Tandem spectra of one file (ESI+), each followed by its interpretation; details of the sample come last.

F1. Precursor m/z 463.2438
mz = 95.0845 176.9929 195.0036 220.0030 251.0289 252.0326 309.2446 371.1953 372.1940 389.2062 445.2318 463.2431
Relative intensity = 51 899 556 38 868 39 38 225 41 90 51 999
ion = - [C3H7NaO5P+] [C3H9NaO6P+] - [C6H13NaO7P+] - [C19H33O3+] [C17H33NaO5P+] - [C17H35NaO6P+] [C20H39NaO7P+] [C20H41NaO8P+ precursor]
Call: Tentatively the lipid LPG O-14:1 (C20H41O8P, [M+Na]+). Confidence 0.62. tR 7.0 min.

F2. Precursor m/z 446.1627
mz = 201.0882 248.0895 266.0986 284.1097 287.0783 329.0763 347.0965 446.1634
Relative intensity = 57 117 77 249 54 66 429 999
ion = - [C11H15NNaO4+] - - [C12H15O8+] - [C12H20NaO10+] [C17H29NNaO11+ precursor]
Call: Tentative composition C17H29NNaO11+. A better scan would help confirm this. Confidence 0.73. tR 1.5 min.
Chance of each structure for C17H29NO11 [M+Na]+: Neolinustatin, CCC(C)(C#N)OC1OC(COC2OC(CO)C(O)C(O)C2O)C(O)C(O)C1O 0.25 | other 0.75

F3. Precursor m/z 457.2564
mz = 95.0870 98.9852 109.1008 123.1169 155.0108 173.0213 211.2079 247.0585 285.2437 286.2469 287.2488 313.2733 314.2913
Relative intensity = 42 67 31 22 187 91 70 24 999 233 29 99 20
ion = - [H4O4P+] - - [C3H8O5P+] [C3H10O6P+] - - [C17H33O3+] - - [C19H37O3+] -
Call: Tentatively the lipid LPG 14:0 (C20H41O9P, [M+H]+). Confidence 0.68. tR 6.8 min.

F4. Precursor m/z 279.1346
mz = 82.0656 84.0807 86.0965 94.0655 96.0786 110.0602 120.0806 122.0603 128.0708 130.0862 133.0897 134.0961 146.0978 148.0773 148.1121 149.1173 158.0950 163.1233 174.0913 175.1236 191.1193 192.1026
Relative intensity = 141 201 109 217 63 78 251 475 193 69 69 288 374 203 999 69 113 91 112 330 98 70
ion = [C5H8N+] [C5H10N+] [C5H12N+] [C6H8N+] - [C6H8NO+] [C8H10N+] [C7H8NO+] [C6H10NO2+] [C6H12NO2+] - [C9H12N+] [C10H12N+] - [C10H14N+] - - [C10H15N2+] [C11H12NO+] [C11H15N2+] [C11H15N2O+] [C11H14NO2+]
Call: Tentative composition C14H19N2O4+. This ion alone may not settle the call. Confidence 0.52. tR 3.6 min.

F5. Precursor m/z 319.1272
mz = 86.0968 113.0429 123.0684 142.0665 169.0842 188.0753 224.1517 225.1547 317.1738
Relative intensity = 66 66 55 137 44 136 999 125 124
ion = [C5H12N+] - - [C10H8N+] [C7H14NaO3+] - [C12H20N2O2+•] - -
Call: Tentative composition C14H20N2NaO5+. This ion alone may not settle the call. Confidence 0.60. tR 3.7 min.

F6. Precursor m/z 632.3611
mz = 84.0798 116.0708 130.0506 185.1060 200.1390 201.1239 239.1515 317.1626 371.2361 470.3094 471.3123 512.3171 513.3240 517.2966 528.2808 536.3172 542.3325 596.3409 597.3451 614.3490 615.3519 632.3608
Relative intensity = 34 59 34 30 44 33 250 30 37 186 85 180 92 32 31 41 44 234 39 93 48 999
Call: Losses from the precursor: 2 H2O to 596.3409, C6H10O5 to 470.3094. Fragments with one fitting formula: 130.0506 C5H8NO3+, 116.0708 C5H10NO2+. tR 3.2 min.

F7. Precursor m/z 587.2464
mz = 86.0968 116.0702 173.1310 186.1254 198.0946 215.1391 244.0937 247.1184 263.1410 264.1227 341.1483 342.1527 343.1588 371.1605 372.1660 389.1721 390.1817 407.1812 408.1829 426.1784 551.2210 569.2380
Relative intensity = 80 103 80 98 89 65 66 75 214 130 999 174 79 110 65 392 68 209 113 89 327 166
ion = [C5H12N+] [C5H10NO2+] - - - [C10H19N2O3+] - [C11H19O6+] [C14H19N2O3+] [C14H18NO4+] [C16H23NO7+•] - - - [C17H26NO8+] [C20H25N2O6+] - [C20H27N2O7+] [C24H26NO5+] [C20H28NO9+] - [C26H37N2O12+]
Call: Tentative composition C26H39N2O13+. Confidence 0.61. tR 3.4 min.

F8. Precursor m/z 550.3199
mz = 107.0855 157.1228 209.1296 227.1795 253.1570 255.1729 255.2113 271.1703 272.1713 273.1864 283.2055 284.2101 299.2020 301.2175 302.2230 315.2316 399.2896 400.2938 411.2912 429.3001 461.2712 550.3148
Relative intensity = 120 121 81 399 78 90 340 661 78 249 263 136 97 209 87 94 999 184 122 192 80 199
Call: Fragments with one fitting formula: 157.1228 C9H17O2+, 107.0855 C8H11+. tR 5.3 min.

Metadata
Sample origin: Kyphosus
Acquired on: maXis
Preparation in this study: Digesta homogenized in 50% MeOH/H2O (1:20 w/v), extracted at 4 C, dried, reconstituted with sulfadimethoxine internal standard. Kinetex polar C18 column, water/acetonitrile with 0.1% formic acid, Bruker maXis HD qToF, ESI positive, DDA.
Method: polar C18, ESI positive, DDA, maXis HD
Material: gut digesta
Gut section: hindgut 2
Extract: 50% MeOH/H2O
Data set: Fishgut Samples from Kona June 2019
Repository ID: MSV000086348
